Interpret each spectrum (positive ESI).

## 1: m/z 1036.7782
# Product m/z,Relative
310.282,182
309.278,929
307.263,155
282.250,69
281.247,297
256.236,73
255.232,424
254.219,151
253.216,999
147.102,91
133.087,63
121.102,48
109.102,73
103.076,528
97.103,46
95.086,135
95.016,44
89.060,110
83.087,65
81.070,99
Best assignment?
Small ions: 89.060 C4H9O2+, 83.087 C6H11+. Formula: undetermined. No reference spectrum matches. Eluted at 10.5 min.

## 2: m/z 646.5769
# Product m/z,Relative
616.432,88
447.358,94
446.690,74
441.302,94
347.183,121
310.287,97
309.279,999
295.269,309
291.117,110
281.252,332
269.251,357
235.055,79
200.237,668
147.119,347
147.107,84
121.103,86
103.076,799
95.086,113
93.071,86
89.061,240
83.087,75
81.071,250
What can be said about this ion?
Best ion formula, uncertain: C41H76NO4+. A better scan would help confirm this. Estimated probability 0.68. Eluted at 10.6 min.
Peak assignments: m/z 81.071 C6H9+; m/z 83.087 C6H11+; m/z 93.071 C7H9+; m/z 95.086 C7H11+; m/z 103.076 C5H11O2+; m/z 121.103 C9H13+; m/z 147.119 C11H15+; m/z 200.237 C13H30N+; m/z 269.251 C17H33O2+; m/z 309.279 C20H37O2+

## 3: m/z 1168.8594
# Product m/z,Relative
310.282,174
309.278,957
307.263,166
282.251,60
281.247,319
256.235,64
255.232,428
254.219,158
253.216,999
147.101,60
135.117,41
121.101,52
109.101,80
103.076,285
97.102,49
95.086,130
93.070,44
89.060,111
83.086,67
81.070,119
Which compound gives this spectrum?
Small ions: 89.060 C4H9O2+, 83.086 C6H11+. Formula: undetermined. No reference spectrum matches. Eluted at 10.4 min.

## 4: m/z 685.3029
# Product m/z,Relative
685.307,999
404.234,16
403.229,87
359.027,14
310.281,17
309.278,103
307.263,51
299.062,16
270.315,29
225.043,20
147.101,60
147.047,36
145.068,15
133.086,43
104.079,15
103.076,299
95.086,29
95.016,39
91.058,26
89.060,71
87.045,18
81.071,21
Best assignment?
Small ions: 89.060 C4H9O2+, 87.045 C4H7O2+. Commonly read as 89.060 (polyethylene glycol unit), though other structures fit. Formula: undetermined. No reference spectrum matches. Eluted at 9.3 min.

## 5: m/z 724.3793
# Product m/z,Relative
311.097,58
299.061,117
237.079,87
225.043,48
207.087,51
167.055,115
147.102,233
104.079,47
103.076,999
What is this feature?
Tentative formulas, best first: C30H62NO16S+, score 0.47. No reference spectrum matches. Eluted at 9.3 min.

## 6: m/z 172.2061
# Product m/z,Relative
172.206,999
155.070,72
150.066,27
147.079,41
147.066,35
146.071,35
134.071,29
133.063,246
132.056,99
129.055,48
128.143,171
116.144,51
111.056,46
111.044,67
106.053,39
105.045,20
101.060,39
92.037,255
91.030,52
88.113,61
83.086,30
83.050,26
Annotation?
Best ion formula, uncertain: C11H26N+. This spectrum alone may not be enough to confirm it. Eluted at 10.4 min.

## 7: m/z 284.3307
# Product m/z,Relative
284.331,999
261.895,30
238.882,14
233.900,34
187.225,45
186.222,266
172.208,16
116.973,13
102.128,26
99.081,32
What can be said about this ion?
Best ion formula, uncertain: C19H42N+. A better scan would help confirm this. Estimated probability 0.81. Eluted at 10.4 min.
Peak assignments: m/z 102.128 C6H16N+; m/z 172.208 C11H26N+; m/z 186.222 C12H28N+ loss of C7H14; m/z 284.331 C19H42N+ precursor

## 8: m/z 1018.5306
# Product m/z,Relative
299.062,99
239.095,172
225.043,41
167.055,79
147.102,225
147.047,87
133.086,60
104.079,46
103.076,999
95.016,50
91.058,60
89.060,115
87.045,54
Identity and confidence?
Small ions: 89.060 C4H9O2+, 87.045 C4H7O2+. Formula: undetermined. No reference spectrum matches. Eluted at 9.7 min.

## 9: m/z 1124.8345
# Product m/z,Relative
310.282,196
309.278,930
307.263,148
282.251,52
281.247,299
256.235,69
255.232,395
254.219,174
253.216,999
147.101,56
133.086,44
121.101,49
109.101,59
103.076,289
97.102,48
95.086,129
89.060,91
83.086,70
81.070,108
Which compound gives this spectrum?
Small ions: 89.060 C4H9O2+, 83.086 C6H11+. Formula: undetermined. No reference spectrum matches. Eluted at 10.4 min.

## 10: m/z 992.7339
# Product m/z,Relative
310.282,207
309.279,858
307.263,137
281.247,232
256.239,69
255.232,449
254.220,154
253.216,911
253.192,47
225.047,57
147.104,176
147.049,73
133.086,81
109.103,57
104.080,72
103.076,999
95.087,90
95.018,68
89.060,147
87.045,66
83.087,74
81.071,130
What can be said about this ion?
Small ions: 109.103 C8H13+, 95.087 C7H11+, 89.060 C4H9O2+, 87.045 C4H7O2+, 83.087 C6H11+. Formula: undetermined. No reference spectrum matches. Eluted at 10.6 min.

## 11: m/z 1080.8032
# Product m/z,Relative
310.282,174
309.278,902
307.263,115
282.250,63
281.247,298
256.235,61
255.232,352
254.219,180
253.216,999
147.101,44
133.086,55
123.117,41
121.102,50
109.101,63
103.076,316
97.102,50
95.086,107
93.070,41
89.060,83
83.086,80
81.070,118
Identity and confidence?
Small ions: 97.102 C7H13+, 89.060 C4H9O2+, 83.086 C6H11+. Formula: undetermined. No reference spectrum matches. Eluted at 10.4 min.

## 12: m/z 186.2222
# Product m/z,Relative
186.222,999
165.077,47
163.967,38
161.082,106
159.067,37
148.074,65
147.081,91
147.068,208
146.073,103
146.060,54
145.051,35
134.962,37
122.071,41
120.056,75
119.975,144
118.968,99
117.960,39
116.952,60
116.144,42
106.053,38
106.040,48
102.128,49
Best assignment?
Best ion formula, uncertain: C12H28N+. May be an in-source fragment. Eluted at 10.3 min.

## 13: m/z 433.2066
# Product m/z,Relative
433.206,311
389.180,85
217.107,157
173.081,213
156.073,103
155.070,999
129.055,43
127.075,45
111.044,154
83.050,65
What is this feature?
[M+H]+ of C20H32O10; best candidate, uncertain: 1,4,7,14,17,20-hexaoxacyclohexacosane-8,13,21,26-tetrone, O=C1CCCCC(=O)OCCOCCOC(=O)CCCCC(=O)OCCOCCO1. Class: Carboxylic acids and derivatives. Estimated probability 0.67. Eluted at 10.0 min.
Peak assignments: m/z 83.050 C5H7O+; m/z 111.044 C6H7O2+; m/z 127.075 C7H11O2+; m/z 129.055 C6H9O3+; m/z 217.107 C10H17O5+; m/z 389.180 C18H29O9+ loss of C2H4O; m/z 433.206 C20H33O10+ precursor
Ranked candidates for C20H32O10 [M+H]+: 0.67 1,4,7,14,17,20-hexaoxacyclohexacosane-8,13,21,26-tetrone, O=C1CCCCC(=O)OCCOCCOC(=O)CCCCC(=O)OCCOCCO1; 0.33 other

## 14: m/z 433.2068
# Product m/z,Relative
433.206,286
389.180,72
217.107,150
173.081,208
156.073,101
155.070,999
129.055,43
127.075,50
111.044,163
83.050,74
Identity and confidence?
[M+H]+ of C20H32O10; best candidate, uncertain: 1,4,7,14,17,20-hexaoxacyclohexacosane-8,13,21,26-tetrone, O=C1CCCCC(=O)OCCOCCOC(=O)CCCCC(=O)OCCOCCO1. Class: Carboxylic acids and derivatives. Estimated probability 0.67. Eluted at 10.4 min.
Peak assignments: m/z 83.050 C5H7O+; m/z 111.044 C6H7O2+; m/z 127.075 C7H11O2+; m/z 129.055 C6H9O3+; m/z 217.107 C10H17O5+; m/z 389.180 C18H29O9+ loss of C2H4O; m/z 433.206 C20H33O10+ precursor
Ranked candidates for C20H32O10 [M+H]+: 0.67 1,4,7,14,17,20-hexaoxacyclohexacosane-8,13,21,26-tetrone, O=C1CCCCC(=O)OCCOCCOC(=O)CCCCC(=O)OCCOCCO1; 0.33 other

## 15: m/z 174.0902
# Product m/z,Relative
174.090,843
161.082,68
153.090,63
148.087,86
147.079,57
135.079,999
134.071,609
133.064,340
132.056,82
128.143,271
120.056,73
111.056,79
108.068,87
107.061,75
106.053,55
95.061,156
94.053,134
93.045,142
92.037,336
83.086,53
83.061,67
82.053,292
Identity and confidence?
Tentative formulas, best first: C11H12NO+, score 0.60. Top candidate: [M+H]+ of C11H11NO. Assuming C11H12NO+: main product ions: 147.079 C10H11O+, 135.079 C9H11O+, 133.064 C9H9O+. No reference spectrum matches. Eluted at 10.0 min.

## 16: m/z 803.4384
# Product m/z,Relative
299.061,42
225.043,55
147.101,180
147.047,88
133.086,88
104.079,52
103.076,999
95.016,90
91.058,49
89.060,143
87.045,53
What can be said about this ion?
Small ions: 89.060 C4H9O2+, 87.045 C4H7O2+. Formula: undetermined. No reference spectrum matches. Eluted at 9.4 min.

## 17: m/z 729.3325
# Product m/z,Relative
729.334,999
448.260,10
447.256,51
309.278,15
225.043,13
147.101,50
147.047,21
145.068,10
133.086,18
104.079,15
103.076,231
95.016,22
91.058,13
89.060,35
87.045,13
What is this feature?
Small ions: 89.060 C4H9O2+, 87.045 C4H7O2+. Commonly read as 89.060 (polyethylene glycol unit), though other structures fit. Formula: undetermined. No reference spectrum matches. Eluted at 9.3 min.

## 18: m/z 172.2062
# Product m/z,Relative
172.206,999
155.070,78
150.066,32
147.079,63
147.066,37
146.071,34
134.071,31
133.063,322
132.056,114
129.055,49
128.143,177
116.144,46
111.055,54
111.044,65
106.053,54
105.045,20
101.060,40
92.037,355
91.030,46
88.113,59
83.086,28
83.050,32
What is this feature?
Best ion formula, uncertain: C11H26N+. This spectrum alone may not be enough to confirm it. Eluted at 10.0 min.

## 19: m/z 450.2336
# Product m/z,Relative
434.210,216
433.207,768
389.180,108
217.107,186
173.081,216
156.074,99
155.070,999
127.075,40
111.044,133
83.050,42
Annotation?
[M+NH4]+ of C20H32O10, probably 1,4,7,14,17,20-hexaoxacyclohexacosane-8,13,21,26-tetrone, O=C1CCCCC(=O)OCCOCCOC(=O)CCCCC(=O)OCCOCCO1. Class: Carboxylic acids and derivatives. Estimated probability 0.74. Eluted at 9.4 min.
Peak assignments: m/z 83.050 C5H7O+; m/z 111.044 C6H7O2+; m/z 127.075 C7H11O2+; m/z 217.107 C10H17O5+; m/z 389.180 C18H29O9+ loss of C2H7NO; m/z 433.207 C20H33O10+ loss of NH3
Ranked candidates for C20H32O10 [M+NH4]+: 0.74 1,4,7,14,17,20-hexaoxacyclohexacosane-8,13,21,26-tetrone, O=C1CCCCC(=O)OCCOCCOC(=O)CCCCC(=O)OCCOCCO1; 0.26 other

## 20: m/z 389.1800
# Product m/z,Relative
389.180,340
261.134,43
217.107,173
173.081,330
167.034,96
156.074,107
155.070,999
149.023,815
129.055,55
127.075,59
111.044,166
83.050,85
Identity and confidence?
[M+H]+ of C18H28O9; best candidate, uncertain: 1,4,7,14,17-pentaoxacyclotricosane-8,13,18,23-tetrone, O=C1CCCCC(=O)OCCOC(=O)CCCCC(=O)OCCOCCO1. Estimated probability 0.65. Eluted at 10.0 min.
Peak assignments: m/z 83.050 C5H7O+; m/z 111.044 C6H7O2+; m/z 127.075 C7H11O2+; m/z 129.055 C6H9O3+; m/z 149.023 C8H5O3+; m/z 167.034 C8H7O4+; m/z 217.107 C10H17O5+; m/z 261.134 C12H21O6+; m/z 389.180 C18H29O9+ precursor
Ranked candidates for C18H28O9 [M+H]+: 0.65 1,4,7,14,17-pentaoxacyclotricosane-8,13,18,23-tetrone, O=C1CCCCC(=O)OCCOC(=O)CCCCC(=O)OCCOCCO1; 0.35 other

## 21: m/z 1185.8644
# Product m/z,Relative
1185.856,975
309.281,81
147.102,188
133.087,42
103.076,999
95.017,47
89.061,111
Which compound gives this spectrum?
Best ion formula, uncertain: C64H122NaO17+. Estimated probability 0.62. Eluted at 10.6 min.
Peak assignments: m/z 103.076 C5H11O2+; m/z 147.102 C7H15O3+; m/z 309.281 C20H37O2+; m/z 1185.856 C64H122NaO17+ precursor

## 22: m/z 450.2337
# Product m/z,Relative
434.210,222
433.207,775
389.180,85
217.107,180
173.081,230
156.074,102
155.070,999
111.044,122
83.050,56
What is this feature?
[M+NH4]+ of C20H32O10, probably 1,4,7,14,17,20-hexaoxacyclohexacosane-8,13,21,26-tetrone, O=C1CCCCC(=O)OCCOCCOC(=O)CCCCC(=O)OCCOCCO1. Class: Carboxylic acids and derivatives. Estimated probability 0.74. Eluted at 10.3 min.
Peak assignments: m/z 83.050 C5H7O+; m/z 111.044 C6H7O2+; m/z 217.107 C10H17O5+; m/z 389.180 C18H29O9+ loss of C2H7NO; m/z 433.207 C20H33O10+ loss of NH3
Ranked candidates for C20H32O10 [M+NH4]+: 0.74 1,4,7,14,17,20-hexaoxacyclohexacosane-8,13,21,26-tetrone, O=C1CCCCC(=O)OCCOCCOC(=O)CCCCC(=O)OCCOCCO1; 0.26 other

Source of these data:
Source: Homo sapiens
Instrument: Q Exactive
Preparation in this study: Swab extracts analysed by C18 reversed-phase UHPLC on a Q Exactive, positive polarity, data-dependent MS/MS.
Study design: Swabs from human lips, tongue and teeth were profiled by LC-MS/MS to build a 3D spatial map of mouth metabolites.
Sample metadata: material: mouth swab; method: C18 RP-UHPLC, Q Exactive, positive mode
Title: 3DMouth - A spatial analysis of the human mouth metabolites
